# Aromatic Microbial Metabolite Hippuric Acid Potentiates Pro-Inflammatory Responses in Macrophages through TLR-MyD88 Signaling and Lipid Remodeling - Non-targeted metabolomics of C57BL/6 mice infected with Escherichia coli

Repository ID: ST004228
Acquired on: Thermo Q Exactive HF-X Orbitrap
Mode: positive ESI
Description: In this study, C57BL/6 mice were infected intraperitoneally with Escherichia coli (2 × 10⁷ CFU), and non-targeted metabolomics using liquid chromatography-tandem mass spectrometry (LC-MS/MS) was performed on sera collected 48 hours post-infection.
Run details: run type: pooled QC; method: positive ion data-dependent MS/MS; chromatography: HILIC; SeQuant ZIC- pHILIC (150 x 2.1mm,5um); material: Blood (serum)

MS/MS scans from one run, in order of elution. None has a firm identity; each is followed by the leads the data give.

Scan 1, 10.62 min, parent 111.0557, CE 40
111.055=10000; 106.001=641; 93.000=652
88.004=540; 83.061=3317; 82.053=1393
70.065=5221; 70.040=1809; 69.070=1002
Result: Ion C5H7N2O+, likely [M+H]+ of C5H6N2O; structure open. The spectrum may be mixed.

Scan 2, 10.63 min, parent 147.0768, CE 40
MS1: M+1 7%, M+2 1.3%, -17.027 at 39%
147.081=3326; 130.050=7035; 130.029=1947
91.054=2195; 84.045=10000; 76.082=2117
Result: Ion C5H11N2O3+, likely [M+H]+ of C5H10N2O3; structure open. Likely class: Carboxylic acids and derivatives.
Peak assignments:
84.045 C4H6NO+ loss of CH5NO2
130.050 C5H8NO3+ loss of NH3
Candidates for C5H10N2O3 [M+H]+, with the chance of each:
36% Glutamine, NC(=O)CCC(N)C(=O)O
64% something else

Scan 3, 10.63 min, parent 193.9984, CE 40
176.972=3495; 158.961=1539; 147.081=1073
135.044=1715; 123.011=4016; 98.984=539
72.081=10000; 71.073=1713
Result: Ion CH10NO6P2+, likely [M+NH4]+ of CH6O6P2; structure open. The spectrum may be mixed.

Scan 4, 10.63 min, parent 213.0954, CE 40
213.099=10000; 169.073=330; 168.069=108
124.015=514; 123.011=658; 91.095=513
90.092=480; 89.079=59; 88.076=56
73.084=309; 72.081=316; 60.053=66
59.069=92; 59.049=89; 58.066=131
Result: Fragments with one fitting formula: 90.092 C4H12NO+, 88.076 C4H10NO+, 59.049 C3H7O+, 58.066 C3H8N+. No confident formula. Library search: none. The spectrum may be mixed.

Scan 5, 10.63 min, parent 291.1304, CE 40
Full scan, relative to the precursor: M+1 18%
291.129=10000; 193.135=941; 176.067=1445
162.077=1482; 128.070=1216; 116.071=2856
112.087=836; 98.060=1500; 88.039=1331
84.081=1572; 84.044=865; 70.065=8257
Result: Tentatively Argininosuccinic acid, N=C(NCCCC(N)C(=O)O)NC(CC(=O)O)C(=O)O or a related isomer (C10H18N4O6, [M+H]+). Likely class: Carboxylic acids and derivatives.
Peak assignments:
70.065 C4H8N+
84.044 C4H6NO+
84.081 C5H10N+
88.039 C3H6NO2+
98.060 C5H8NO+
112.087 C5H10N3+
116.071 C5H10NO2+
128.070 C6H10NO2+
162.077 C6H12NO4+
176.067 C5H10N3O4+
291.129 C10H19N4O6+ (precursor)
Candidates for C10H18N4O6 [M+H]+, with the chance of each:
50% Argininosuccinic acid, N=C(NCCCC(N)C(=O)O)NC(CC(=O)O)C(=O)O
50% something else

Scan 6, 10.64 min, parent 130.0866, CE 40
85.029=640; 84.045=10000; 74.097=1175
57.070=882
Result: Ion C6H12NO2+, likely [M+H]+ of C6H11NO2; structure open. The spectrum may be mixed.
Peak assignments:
57.070 C4H9+ loss of C2H3NO2
74.097 C4H12N+ loss of C2O2
84.045 C4H6NO+ loss of C2H6O
85.029 C4H5O2+ loss of C2H7N
Candidates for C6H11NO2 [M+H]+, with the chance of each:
38% Pipecolic acid, O=C(O)C1CCCCN1
62% something else

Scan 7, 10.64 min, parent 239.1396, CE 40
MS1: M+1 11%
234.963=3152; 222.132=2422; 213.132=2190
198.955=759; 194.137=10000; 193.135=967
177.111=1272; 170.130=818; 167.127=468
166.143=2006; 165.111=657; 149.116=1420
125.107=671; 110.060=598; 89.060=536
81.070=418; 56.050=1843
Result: Best ion formula, uncertain: C12H19N2O3+. The call may need more than this one scan. Some main peaks are unassigned, so the spectrum may be mixed.

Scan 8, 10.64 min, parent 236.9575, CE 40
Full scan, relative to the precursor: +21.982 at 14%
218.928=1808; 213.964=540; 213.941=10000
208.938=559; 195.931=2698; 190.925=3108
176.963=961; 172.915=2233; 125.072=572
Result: Likely inorganic or metal-containing ion.

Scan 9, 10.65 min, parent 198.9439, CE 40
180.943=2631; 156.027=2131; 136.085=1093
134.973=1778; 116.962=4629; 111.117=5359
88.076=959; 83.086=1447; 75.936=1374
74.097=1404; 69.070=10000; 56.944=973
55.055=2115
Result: No confident formula. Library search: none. The spectrum may be mixed.

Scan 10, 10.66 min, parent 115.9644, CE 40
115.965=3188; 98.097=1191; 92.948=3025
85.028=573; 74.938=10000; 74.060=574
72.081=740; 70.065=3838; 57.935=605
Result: No confident formula. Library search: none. The spectrum may be mixed.

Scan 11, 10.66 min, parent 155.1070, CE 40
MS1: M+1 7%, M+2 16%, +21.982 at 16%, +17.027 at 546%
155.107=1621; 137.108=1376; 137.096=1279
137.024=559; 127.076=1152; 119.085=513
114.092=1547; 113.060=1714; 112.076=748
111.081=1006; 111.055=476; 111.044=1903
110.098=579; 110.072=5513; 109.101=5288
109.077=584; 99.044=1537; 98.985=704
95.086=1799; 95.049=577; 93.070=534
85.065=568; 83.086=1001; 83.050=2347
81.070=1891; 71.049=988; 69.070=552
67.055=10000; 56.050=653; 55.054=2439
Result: Ion C9H15O2+, likely [M+H]+ of C9H14O2; structure open.
Peak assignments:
55.054 C4H7+
67.055 C5H7+ loss of C4H8O2
69.070 C5H9+ loss of C4H6O2
71.049 C4H7O+ loss of C5H8O
81.070 C6H9+ loss of C3H6O2
83.050 C5H7O+ loss of C4H8O
83.086 C6H11+ loss of C3H4O2
85.065 C5H9O+ loss of C4H6O
93.070 C7H9+ loss of C2H6O2
95.049 C6H7O+ loss of C3H8O
95.086 C7H11+ loss of C2H4O2
99.044 C5H7O2+ loss of C4H8
109.101 C8H13+ loss of CH2O2
111.044 C6H7O2+ loss of C3H8
111.081 C7H11O+ loss of C2H4O
113.060 C6H9O2+ loss of C3H6
119.085 C9H11+ loss of 2 H2O
127.076 C7H11O2+ loss of C2H4
137.096 C9H13O+ loss of H2O
155.107 C9H15O2+ (precursor)
Candidates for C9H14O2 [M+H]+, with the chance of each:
6% 5-pentyl-3H-furan-2-one, CCCCCC1=CCC(=O)O1
94% something else

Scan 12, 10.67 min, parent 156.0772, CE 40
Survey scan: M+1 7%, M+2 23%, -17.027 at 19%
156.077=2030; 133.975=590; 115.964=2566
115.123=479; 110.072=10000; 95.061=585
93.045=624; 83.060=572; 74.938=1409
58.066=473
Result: [M+H]+ of C6H9N3O2; probably histidine, NC(Cc1c[nH]cn1)C(=O)O or a near isomer.
Peak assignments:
58.066 C3H8N+ loss of C3H2N2O2
83.060 C4H7N2+ loss of C2H3NO2
93.045 C5H5N2+ loss of CH5NO2
95.061 C5H7N2+ loss of CH3NO2
110.072 C5H8N3+ loss of CH2O2
156.077 C6H10N3O2+ (precursor)
Candidates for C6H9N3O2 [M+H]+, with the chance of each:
42% histidine, NC(Cc1c[nH]cn1)C(=O)O
58% something else

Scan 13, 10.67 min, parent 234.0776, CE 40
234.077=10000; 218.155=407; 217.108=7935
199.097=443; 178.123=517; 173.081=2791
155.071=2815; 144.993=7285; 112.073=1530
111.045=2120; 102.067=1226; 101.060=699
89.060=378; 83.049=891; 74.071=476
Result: Ion C7H17NNaO4S+, likely [M+Na]+ of C7H17NO4S; structure open. The spectrum may be mixed.

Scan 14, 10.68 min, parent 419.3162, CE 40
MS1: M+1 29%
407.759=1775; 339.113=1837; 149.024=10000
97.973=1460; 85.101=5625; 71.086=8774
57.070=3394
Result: Ion C26H43O4+, likely [M+H]+ of C26H42O4; structure open.
Peak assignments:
57.070 C4H9+
71.086 C5H11+
85.101 C6H13+
149.024 C8H5O3+
Candidates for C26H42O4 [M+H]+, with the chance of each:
30% Diisononyl phthalate, CC(C)CCCCCCOC(=O)c1ccccc1C(=O)OCCCCCCC(C)C
5% Bis(3,5,5-trimethylhexyl) phthalate, CC(CCOC(=O)c1ccccc1C(=O)OCCC(C)CC(C)(C)C)CC(C)(C)C
3% bis(2,4-dimethylheptyl) benzene-1,2-dicarboxylate, CCCC(C)CC(C)COC(=O)c1ccccc1C(=O)OCC(C)CC(C)CCC
62% something else

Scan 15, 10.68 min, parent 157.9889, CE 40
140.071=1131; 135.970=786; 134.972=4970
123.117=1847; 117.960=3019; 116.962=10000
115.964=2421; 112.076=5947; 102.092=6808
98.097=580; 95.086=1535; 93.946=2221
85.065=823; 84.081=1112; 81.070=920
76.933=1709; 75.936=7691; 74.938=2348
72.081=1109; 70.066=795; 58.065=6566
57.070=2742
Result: No confident formula. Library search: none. The spectrum may be mixed.

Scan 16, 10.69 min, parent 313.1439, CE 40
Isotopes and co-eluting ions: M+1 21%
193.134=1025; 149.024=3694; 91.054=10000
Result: [M+H]+ of C19H20O4; probably Benzyl butyl phthalate, CCCCOC(=O)c1ccccc1C(=O)OCc1ccccc1 or a near isomer.
Peak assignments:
91.054 C7H7+
149.024 C8H5O3+
Candidates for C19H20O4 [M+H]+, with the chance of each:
86% Benzyl butyl phthalate, CCCCOC(=O)c1ccccc1C(=O)OCc1ccccc1
14% something else
